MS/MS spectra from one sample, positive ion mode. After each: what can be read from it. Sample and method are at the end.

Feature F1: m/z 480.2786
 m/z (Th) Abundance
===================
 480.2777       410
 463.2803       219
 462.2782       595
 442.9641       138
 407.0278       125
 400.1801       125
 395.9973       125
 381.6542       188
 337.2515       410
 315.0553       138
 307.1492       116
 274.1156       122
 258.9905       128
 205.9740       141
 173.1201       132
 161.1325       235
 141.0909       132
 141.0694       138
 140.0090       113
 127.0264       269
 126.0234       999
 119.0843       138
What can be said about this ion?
Best ion formula, uncertain: C26H42NO5S+. Possibly formed in the source. RT = 315 s

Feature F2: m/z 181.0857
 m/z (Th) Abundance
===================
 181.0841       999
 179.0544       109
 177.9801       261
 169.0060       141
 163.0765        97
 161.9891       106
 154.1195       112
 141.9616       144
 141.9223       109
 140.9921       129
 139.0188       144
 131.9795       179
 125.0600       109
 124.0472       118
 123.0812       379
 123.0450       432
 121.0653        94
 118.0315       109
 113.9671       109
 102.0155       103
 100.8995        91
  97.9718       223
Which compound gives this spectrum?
Mass differences fit H2O to 163.0765, C2H4O2 to 121.0653. No confident formula. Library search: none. RT = 346 s

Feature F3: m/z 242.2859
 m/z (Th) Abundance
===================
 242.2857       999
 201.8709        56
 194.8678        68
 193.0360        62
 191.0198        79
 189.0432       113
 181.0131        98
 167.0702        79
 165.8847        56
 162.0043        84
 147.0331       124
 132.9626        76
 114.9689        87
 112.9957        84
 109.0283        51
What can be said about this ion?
Best ion formula, uncertain: C16H36N+. A better scan would help confirm this. RT = 429 s

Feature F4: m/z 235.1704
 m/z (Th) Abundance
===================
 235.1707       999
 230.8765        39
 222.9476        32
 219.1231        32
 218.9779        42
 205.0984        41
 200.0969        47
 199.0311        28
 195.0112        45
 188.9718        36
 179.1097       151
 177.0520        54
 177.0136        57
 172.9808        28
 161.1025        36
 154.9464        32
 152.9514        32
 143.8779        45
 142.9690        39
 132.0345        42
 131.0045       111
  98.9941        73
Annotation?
Best ion formula, uncertain: C15H23O2+. A better scan would help confirm this. RT = 502 s

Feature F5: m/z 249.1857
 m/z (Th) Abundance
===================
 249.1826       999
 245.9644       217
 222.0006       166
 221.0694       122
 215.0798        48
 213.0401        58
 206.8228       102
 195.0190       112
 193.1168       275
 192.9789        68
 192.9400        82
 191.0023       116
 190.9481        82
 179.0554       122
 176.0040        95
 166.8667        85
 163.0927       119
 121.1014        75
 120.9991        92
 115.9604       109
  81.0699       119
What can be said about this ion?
No confident formula. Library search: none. RT = 505 s

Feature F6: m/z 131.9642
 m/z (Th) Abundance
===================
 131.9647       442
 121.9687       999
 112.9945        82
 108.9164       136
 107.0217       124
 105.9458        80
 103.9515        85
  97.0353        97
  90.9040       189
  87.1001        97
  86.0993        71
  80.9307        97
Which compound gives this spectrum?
Reads as inorganic or metal-containing ion. RT = 524 s

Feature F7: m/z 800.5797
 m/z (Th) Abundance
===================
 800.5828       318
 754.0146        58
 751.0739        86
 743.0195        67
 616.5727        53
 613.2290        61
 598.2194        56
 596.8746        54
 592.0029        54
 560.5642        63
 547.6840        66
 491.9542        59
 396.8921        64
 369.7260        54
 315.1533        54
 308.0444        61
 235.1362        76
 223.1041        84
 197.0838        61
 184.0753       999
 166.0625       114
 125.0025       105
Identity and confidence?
Probably PC 36:3;O, C44H82NO9P, as [M+H]+. RT = 534 s.
Peak assignments: 800.5828 = precursor; 616.5727 = C40H74NO3+; 235.1362 = C14H19O3+; 184.0753 = C5H15NO4P+

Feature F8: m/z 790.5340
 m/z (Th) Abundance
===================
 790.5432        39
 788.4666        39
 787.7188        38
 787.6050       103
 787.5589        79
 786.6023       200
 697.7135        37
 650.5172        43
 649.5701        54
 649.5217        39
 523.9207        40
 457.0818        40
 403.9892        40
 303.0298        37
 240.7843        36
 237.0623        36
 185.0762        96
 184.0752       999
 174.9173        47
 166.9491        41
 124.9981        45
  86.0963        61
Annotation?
Best ion formula, uncertain: C45H77NO8P+. RT = 544 s.
Peak assignments: 790.5432 = precursor; 184.0752 = C5H15NO4P+; 86.0963 = C5H12N+

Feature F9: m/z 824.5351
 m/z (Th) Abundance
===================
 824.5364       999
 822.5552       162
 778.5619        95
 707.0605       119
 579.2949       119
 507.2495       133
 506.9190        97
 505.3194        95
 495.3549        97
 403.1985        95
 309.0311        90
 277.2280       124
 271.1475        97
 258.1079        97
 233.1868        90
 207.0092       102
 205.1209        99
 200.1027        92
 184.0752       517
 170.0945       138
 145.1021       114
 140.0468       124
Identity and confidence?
No confident formula. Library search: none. RT = 549 s

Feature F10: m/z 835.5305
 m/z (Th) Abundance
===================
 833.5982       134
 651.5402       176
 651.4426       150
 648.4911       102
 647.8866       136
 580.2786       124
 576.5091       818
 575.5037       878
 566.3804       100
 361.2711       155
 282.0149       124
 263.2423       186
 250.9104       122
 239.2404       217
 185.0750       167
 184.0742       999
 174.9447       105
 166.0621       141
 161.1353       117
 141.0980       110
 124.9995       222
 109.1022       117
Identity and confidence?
No confident formula. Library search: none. RT = 591 s

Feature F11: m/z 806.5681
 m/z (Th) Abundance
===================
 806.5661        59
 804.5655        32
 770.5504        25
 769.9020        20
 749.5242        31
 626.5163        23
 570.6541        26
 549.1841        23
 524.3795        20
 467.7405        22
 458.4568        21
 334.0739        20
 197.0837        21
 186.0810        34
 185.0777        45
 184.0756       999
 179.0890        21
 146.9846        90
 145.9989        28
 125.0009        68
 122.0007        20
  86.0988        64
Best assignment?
Ion C46H81NO8P+, likely [M+H]+ of C46H80NO8P; structure open. Likely class: Glycerophospholipids. A better scan would help confirm this. RT = 595 s.
Peak assignments: 184.0756 = C5H15NO4P+; 146.9846 = C4H4O4P+; 125.0009 = C2H6O4P+

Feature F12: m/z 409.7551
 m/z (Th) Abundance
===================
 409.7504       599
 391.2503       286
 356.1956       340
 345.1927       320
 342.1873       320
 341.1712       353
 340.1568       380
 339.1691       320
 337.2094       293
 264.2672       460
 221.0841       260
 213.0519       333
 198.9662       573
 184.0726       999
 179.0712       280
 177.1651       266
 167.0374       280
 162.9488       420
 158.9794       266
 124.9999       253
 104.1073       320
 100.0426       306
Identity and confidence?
No confident formula. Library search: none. RT = 632 s

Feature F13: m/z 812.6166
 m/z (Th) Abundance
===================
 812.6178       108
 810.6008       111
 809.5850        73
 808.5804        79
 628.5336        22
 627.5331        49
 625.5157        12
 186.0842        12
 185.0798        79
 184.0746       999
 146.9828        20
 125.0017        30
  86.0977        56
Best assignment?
A weak lead: PC 38:3, C46H86NO8P, [M+H]+. The call may need more than this one scan. RT = 633 s.
Peak assignments: 812.6178 = precursor; 184.0746 = C5H15NO4P+; 86.0977 = C5H12N+

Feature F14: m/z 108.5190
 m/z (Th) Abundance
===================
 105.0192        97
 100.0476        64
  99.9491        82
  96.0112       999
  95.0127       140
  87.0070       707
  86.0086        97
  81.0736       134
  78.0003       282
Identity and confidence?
No confident formula. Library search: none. RT = 633 s

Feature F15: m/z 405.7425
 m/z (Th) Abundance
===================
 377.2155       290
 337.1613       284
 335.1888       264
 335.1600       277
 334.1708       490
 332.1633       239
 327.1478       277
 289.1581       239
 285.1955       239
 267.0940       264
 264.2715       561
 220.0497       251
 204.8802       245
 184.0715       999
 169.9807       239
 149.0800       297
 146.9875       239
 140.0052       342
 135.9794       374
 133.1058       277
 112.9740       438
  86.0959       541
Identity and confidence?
No confident formula. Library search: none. RT = 636 s

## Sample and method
MS platform: maXis 4G
Study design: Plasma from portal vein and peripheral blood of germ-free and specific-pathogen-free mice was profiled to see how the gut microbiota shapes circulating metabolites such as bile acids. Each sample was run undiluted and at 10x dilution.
Run type: blank
Title: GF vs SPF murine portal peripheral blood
